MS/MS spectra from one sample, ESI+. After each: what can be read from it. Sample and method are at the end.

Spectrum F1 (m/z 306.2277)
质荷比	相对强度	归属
70.0654	20
86.0965	21
99.0442	32	C5H7O2+
101.0597	23	C5H9O2+
123.0806	11	C8H11O+ (C7H21NO4 lost)
125.0961	11	C8H13O+ (C7H19NO4 lost)
137.0600	12	C8H9O2+ (C7H23NO3 lost)
143.1067	30	C8H15O2+ (C7H17NO3 lost)
149.0960	36	C10H13O+ (C5H19NO4 lost)
180.1021	22
207.1381	100	C13H19O2+ (C2H13NO3 lost)
225.1483	74	C13H21O3+ (C2H11NO2 lost)
226.1521	15
243.1590	18	C13H23O4+ (C2H9NO lost)
Annotation: Tentative composition C15H32NO5+. Estimated probability 0.59. It comes off at 2.5 min.

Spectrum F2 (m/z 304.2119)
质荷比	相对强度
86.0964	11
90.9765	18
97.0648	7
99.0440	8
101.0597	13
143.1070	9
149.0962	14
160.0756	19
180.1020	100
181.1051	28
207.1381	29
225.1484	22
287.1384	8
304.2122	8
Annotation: Tentative composition C15H30NO5+. A better scan would help confirm this. Some main peaks are unassigned, so the spectrum may be mixed. It comes off at 2.6 min.

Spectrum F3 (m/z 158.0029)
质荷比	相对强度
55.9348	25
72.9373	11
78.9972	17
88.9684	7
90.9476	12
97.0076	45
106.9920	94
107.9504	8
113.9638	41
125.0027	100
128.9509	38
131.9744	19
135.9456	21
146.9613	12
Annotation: Probably not a sample metabolite as such: iron adduct ion, FeC5H10O2+. A better scan would help confirm this. Estimated probability 0.95. It comes off at 2.5 min.

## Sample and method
Organism or sample type: Homo sapiens
Mass spectrometer: Q Exactive
This injection: clinical group: schizophrenia; method: positive mode, Q Exactive; material: stool
Study: Schizophrenia and aging study
Accession: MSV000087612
